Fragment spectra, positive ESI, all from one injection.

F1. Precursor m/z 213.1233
70.0656  1.000 = C4H8N+,
71.0691  0.033,
98.0595  0.029,
116.0705  0.419 = C5H10NO2+ (C5H7NO lost),
213.1232  0.161 = precursor
Best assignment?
[M+H]+ of C10H16N2O3; probably Pro-Pro, O=C(O)C1CCCN1C(=O)C1CCCN1 or a near isomer. Class: Carboxylic acids and derivatives. (p = 0.74). It comes off at 21 s.
Ranked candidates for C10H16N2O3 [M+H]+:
- Pro-Pro, O=C(O)C1CCCN1C(=O)C1CCCN1: 0.74
- other: 0.26

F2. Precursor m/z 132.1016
69.0704  0.127 = C5H9+ (CH5NO2 lost),
70.0658  0.030,
73.0651  0.025,
86.0966  1.000 = C5H12N+ (CH2O2 lost),
87.0994  0.108
Best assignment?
Tentatively Leucine, CC(C)CC(N)C(=O)O or a related isomer (C6H13NO2, [M+H]+). Class: Carboxylic acids and derivatives. (p = 0.62). It comes off at 22 s.
Ranked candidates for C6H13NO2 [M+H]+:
- Leucine, CC(C)CC(N)C(=O)O: 0.62
- Isoleucine, CCC(C)C(N)C(=O)O: 0.05
- other: 0.33

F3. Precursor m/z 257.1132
80.0505  0.041 = C5H6N+,
82.0646  0.081 = C5H8N+,
86.0953  0.091,
97.0257  0.032,
108.0444  0.797 = C6H6NO+,
109.0509  0.172,
111.0555  0.102 = C5H7N2O+,
124.9981  0.069 = C4HN2O3+,
125.0707  0.615 = C6H9N2O+,
126.0764  0.177,
132.0998  0.049,
149.0219  0.252,
150.0526  0.056,
184.0747  0.054,
192.0676  0.062,
240.0864  1.000 = C11H14NO5+ (NH3 lost),
241.0888  0.099,
257.1124  0.859 = precursor
Annotation?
Tentatively 1-(beta-Ribofuranosyl)-1,4-dihydronicotinamide, NC(=O)C1=CN(C2OC(CO)C(O)C2O)C=CC1 (C11H16N2O5, [M+H]+). (p = 0.56). It comes off at 24 s.
Ranked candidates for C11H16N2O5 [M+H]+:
- 1-(beta-Ribofuranosyl)-1,4-dihydronicotinamide, NC(=O)C1=CN(C2OC(CO)C(O)C2O)C=CC1: 0.56
- NC(=O)C1=CN(C2(O)COC(CO)C2O)C=CC1: 0.03
- other: 0.41

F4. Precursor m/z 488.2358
84.0810  0.138 = C5H10N+,
88.0400  0.027,
129.1019  1.000 = C6H13N2O+,
130.1059  0.091,
184.1110  0.062 = C13H14N+,
197.0568  0.022,
209.0927  0.101 = C10H13N2O3+,
226.1186  0.409 = C10H16N3O3+,
227.0674  0.035,
227.1214  0.049,
244.1288  0.197 = C10H18N3O4+,
244.1704  0.050 = C16H22NO+,
245.1284  0.022,
337.1469  0.031,
355.1597  0.049 = C15H23N4O6+,
373.1701  0.037,
391.1809  0.025,
488.2335  0.172 = precursor
Annotation?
Tentatively Ac-SDKP, CC(=O)NC(CO)C(=O)NC(CC(=O)O)C(=O)NC(CCCCN)C(=O)N1CCCC1C(=O)O or a related isomer (C20H33N5O9, [M+H]+). Class: Polypeptides. (p = 0.64). It comes off at 27 s.
Ranked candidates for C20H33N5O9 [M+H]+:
- Ac-SDKP, CC(=O)NC(CO)C(=O)NC(CC(=O)O)C(=O)NC(CCCCN)C(=O)N1CCCC1C(=O)O: 0.64
- other: 0.36

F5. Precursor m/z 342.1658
70.0650  0.323 = C4H8N+,
102.0541  0.034,
116.0701  0.450 = C5H10NO2+,
130.0518  0.026,
153.0434  0.023,
154.0833  0.028,
181.0962  0.058 = C9H13N2O2+,
199.1079  1.000 = C9H15N2O3+,
200.1088  0.073,
209.0840  0.035,
227.1034  0.795 = C10H15N2O4+,
228.1029  0.036,
245.1136  0.041 = C10H17N2O5+ (C5H7NO lost)
Identity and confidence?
[M+H]+ of C15H23N3O6; probably Pro-Glu-Pro, O=C(O)CCC(NC(=O)C1CCCN1)C(=O)N1CCCC1C(=O)O or a near isomer. Class: Polypeptides. (p = 0.71). It comes off at 29 s.
Ranked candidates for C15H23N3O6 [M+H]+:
- Pro-Glu-Pro, O=C(O)CCC(NC(=O)C1CCCN1)C(=O)N1CCCC1C(=O)O: 0.71
- other: 0.29

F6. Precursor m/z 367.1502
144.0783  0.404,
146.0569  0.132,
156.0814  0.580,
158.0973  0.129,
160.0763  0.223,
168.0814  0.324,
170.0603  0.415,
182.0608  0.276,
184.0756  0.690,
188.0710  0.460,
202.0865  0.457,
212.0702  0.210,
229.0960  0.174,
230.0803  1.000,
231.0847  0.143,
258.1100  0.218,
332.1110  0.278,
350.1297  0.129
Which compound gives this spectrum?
Losses from the precursor: H2O + NH3 to 332.1110. Fragments with one fitting formula: 158.0973 C11H12N+, 156.0814 C11H10N+. Formula candidates: C17H23N2O7+, score 0.43. It comes off at 31 s.

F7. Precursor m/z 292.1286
84.0445  0.188 = C4H6NO+,
103.0540  0.109 = C8H7+,
120.0804  1.000 = C8H10N+,
130.0489  0.053 = C5H8NO3+,
136.0772  0.057,
146.0598  0.056 = C9H8NO+,
149.0584  0.082,
166.0854  0.179 = C9H12NO2+,
186.0923  0.192 = C12H12NO+,
188.0715  0.130 = C11H10NO2+,
232.0962  0.078 = C13H14NO3+ (CH4N2O lost)
What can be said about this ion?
Ion formula C14H18N3O4+; adduct and structure open. Class: Carboxylic acids and derivatives. A better scan would help confirm this. (p = 0.91). It comes off at 94 s.
Ranked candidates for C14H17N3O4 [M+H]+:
- NC(CO)C(=O)NC(Cc1c[nH]c2ccccc12)C(=O)O: 0.30
- Trp-Ser, NC(Cc1c[nH]c2ccccc12)C(=O)NC(CO)C(=O)O: 0.03
- other: 0.67

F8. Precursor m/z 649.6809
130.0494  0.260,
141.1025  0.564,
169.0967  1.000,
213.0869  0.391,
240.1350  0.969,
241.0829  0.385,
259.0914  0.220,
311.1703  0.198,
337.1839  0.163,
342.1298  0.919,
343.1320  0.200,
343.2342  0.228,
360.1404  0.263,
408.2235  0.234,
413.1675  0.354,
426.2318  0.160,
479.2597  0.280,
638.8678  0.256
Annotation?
Fragments with one fitting formula: 141.1025 C7H13N2O+, 130.0494 C5H8NO3+. It comes off at 202 s.

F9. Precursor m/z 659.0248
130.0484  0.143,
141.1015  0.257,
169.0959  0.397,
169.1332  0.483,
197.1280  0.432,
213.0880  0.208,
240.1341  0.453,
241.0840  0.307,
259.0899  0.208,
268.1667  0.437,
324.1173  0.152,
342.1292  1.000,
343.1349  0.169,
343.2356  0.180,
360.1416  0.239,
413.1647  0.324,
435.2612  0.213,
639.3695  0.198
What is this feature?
Not annotated. It comes off at 209 s.

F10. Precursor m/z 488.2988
158.0827  0.013,
199.1501  0.021,
213.1607  0.013,
227.1441  0.029 = C16H19O+,
227.1792  0.013 = C17H23+,
319.2415  0.044,
337.2534  0.053 = C24H33O+,
338.2569  0.024,
412.2855  0.100 = C26H38NO3+ (H5NaO3 lost),
413.2769  0.090,
414.2874  0.025,
430.2944  0.019,
470.2869  0.074 = C26H41NNaO5+ (H2O lost),
471.2932  0.029,
474.2621  0.037,
475.2680  0.013,
486.2542  0.033,
488.2992  1.000 = precursor
Identity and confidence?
[M+Na]+ of C26H43NO6, probably glycocholic acid, CC(CCC(=O)NCC(=O)O)C1CCC2C3C(O)CC4CC(O)CCC4(C)C3CC(O)C12C. Class: Steroids and steroid derivatives. Another ion of the same compound would help confirm this. (p = 0.83). It comes off at 318 s.

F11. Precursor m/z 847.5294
101.0704  0.051 = C4H9N2O+,
200.1012  0.056 = C6H12N6O2+•,
234.1448  0.045,
339.2668  0.130 = C24H35O+,
356.2865  0.053,
381.2140  0.172,
467.3188  0.187,
580.3115  0.050,
614.3928  0.044,
847.5292  1.000 = precursor
Which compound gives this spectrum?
Best ion formula, uncertain: C42H71N8O10+. (p = 0.72). It comes off at 371 s.
Ranked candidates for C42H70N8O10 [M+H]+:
- CCCCCCCCCCCCCC(=O)NCC(=O)NC(C)C(=O)NC(CCC(N)=O)C(=O)NC(Cc1ccccc1)C(=O)NC(CO)C(=O)NC(CCCCN)C(=O)O: 0.42
- other: 0.58

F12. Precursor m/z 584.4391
84.0799  0.080 = C5H10N+,
129.1024  1.000 = C6H13N2O+,
130.1055  0.070,
141.1005  0.067,
186.1241  0.545 = C8H16N3O2+,
211.2062  0.073 = C14H27O+,
260.1935  0.151,
268.2284  0.086 = C16H30NO2+,
317.2150  0.091,
435.3350  0.057,
471.3562  0.086,
558.0195  0.120,
565.2465  0.079,
566.2392  0.052,
568.2359  0.094,
584.4388  0.319 = precursor
Annotation?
Likely formula C30H57N5O6 ([M+H]+, ion C30H58N5O6+). (p = 0.87). It comes off at 383 s.

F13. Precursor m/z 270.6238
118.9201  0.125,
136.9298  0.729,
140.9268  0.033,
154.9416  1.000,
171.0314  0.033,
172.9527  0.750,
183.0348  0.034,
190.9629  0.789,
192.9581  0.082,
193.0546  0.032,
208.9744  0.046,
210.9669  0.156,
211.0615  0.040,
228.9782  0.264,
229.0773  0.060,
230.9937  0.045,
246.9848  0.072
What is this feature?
Likely inorganic or metal-containing ion. (p = 0.80). It comes off at 403 s.

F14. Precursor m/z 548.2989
88.0391  0.050 = C3H6NO2+,
98.9853  0.054,
106.0499  0.041 = C3H8NO3+,
173.0208  0.100 = C3H10O6P+,
184.0731  1.000 = C5H15NO4P+,
185.0748  0.053,
207.9987  0.104,
289.2525  0.068 = C20H33O+,
339.2902  0.085 = C21H39O3+,
363.2899  0.419 = C23H39O3+,
364.2940  0.106,
376.2883  0.076,
387.2930  0.068,
473.1976  0.068,
489.2401  0.042,
505.2010  0.070,
507.2504  0.280,
508.2551  0.041
Which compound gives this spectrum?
Likely formula C26H46NO9P ([M+H]+, ion C26H47NO9P+). Class: Glycerophospholipids. (p = 0.89). It comes off at 417 s.

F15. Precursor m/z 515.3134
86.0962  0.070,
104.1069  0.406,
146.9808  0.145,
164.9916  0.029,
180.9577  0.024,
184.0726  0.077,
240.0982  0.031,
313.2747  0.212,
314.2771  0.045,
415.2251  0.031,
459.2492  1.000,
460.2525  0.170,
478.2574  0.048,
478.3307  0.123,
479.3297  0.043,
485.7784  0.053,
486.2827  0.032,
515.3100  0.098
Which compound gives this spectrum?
Losses from the precursor: C4H8 to 459.2492. Fragments with one fitting formula: 104.1069 C5H14NO+, 86.0962 C5H12N+. Commonly read as 104.1069 (choline), though other structures fit. It comes off at 422 s.

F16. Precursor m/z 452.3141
98.9842  0.024,
155.0112  0.088 = C3H8O5P+,
280.2997  1.000 = C19H38N+,
281.3036  0.212,
282.3076  0.029,
298.3114  0.212 = C19H40NO+,
299.3127  0.040,
378.2763  0.066 = C19H41NO4P+ (C3H6O2 lost),
434.3029  0.062 = C22H45NO5P+ (H2O lost),
452.3135  0.113 = precursor
Which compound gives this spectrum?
Tentatively the lipid LPE O-17:1 (C22H46NO6P, [M+H]+). (p = 0.63). It comes off at 442 s.

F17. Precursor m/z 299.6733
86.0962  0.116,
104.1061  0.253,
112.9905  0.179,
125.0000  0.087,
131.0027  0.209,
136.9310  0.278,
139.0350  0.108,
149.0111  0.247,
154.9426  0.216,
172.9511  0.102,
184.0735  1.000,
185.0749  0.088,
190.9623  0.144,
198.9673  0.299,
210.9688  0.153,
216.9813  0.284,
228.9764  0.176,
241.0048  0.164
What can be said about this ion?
Fragments with one fitting formula: 86.0962 C5H12N+. It comes off at 460 s.

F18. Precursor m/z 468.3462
85.1017  0.063 = C6H13+,
98.9844  0.280 = H4O4P+,
124.0187  0.042,
142.0252  0.127,
155.0099  0.228 = C3H8O5P+,
173.0205  0.109 = C3H10O6P+,
294.2621  0.040,
294.3164  1.000 = C20H40N+,
295.3176  0.150,
312.3266  0.105 = C20H42NO+,
313.3291  0.059,
327.3235  0.207 = C21H43O2+,
392.2934  0.082 = C20H43NO4P+ (C3H8O2 lost),
425.3051  0.200 = C21H46O6P+ (C2H5N lost),
426.3076  0.046,
466.3281  0.135,
466.5374  0.352,
468.3513  0.059
Annotation?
Likely the lipid LPE O-18:0 (C23H50NO6P, [M+H]+). (p = 0.82). It comes off at 465 s.

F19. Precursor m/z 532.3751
86.0954  0.053 = C5H12N+,
104.1064  0.251 = C5H14NO+,
146.9800  0.031,
176.9955  0.089,
184.0718  0.055,
195.0023  0.203 = C3H9NaO6P+,
269.0394  0.070,
341.3040  0.306 = C21H41O3+,
342.3061  0.053,
443.2548  0.084,
471.3058  0.046,
473.3021  1.000 = C23H47NaO6P+ (C3H9N lost),
474.3080  0.204,
475.3097  0.044,
495.2391  0.038,
499.8309  0.032,
517.2939  0.034,
532.3719  0.149 = precursor
Best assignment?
Tentatively the lipid PC O-18:0 (C26H56NO6P, [M+Na]+). (p = 0.67). It comes off at 471 s.

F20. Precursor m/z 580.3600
173.0828  0.055,
184.0716  0.047,
201.1118  0.098 = C10H17O4+,
395.3134  0.119 = C24H43O4+,
439.3427  1.000 = C26H47O5+,
440.3496  0.290 = C22H51NO5P+,
441.3486  0.072
Which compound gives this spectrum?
Tentatively the lipid PE 23:1;O (C28H54NO9P, [M+H]+). (p = 0.84). It comes off at 481 s.

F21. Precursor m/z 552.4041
104.1066  0.186 = C5H14NO+,
124.9992  0.104 = C2H6O4P+,
184.0738  1.000 = C5H15NO4P+,
185.0740  0.053,
552.4033  0.394 = precursor
Identity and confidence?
Likely formula C28H58NO7P ([M+H]+, ion C28H59NO7P+). Class: Glycerophospholipids. (p = 0.96). It comes off at 500 s.

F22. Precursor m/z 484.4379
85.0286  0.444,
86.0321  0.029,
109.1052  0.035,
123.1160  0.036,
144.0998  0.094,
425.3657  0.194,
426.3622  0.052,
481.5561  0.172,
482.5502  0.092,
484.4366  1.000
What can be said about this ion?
Ion formula C29H58NO4+; adduct and structure open. It comes off at 563 s.

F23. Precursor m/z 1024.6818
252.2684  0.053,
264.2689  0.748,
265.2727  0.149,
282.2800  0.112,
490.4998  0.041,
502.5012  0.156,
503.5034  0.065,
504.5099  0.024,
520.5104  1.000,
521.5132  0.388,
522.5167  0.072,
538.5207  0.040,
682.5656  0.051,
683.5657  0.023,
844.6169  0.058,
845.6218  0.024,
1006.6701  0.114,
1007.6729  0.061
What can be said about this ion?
Ion formula C52H98NO18+; adduct and structure open. Much of the strong signal is not assigned to this ion. It comes off at 593 s.

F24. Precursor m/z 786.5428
125.0000  0.021,
184.0734  1.000 = C5H15NO4P+,
185.0770  0.060,
603.5364  0.022,
786.5418  0.769 = precursor
What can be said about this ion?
Best ion formula, uncertain: C46H77NO7P+. Another ion of the same compound would help confirm this. (p = 0.76). It comes off at 608 s.

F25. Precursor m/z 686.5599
184.0737  0.105 = C9H12O4+•,
238.2546  0.100,
250.2534  1.000 = C17H32N+,
251.2568  0.169,
252.2681  0.033,
264.2692  0.128 = C18H34N+,
265.2750  0.027,
268.2645  0.118 = C17H34NO+,
269.2698  0.024,
476.4864  0.023,
488.4796  0.056 = C33H62NO+,
489.4868  0.046,
490.4909  0.034,
506.4952  0.222 = C33H64NO2+,
507.4984  0.101,
508.5070  0.023,
668.5499  0.129 = C39H74NO7+ (H2O lost),
669.5487  0.047
Best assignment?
Tentatively the lipid HexCer 33:1;O2 (C39H75NO8, [M+H]+). (p = 0.56). It comes off at 611 s.

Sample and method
Source given for the study: food metagenome
Acquired on: maXis
Preparation in this study: Food samples extracted following Global FoodOmics protocol; analysed by untargeted LC-MS/MS on a maXis qTOF instrument; injection volume and dilution vary.
Run details: method: dilution 5x; material: spleen 6
Project: GFOP - subsets - Qemistree
Keywords: food, global foodomics
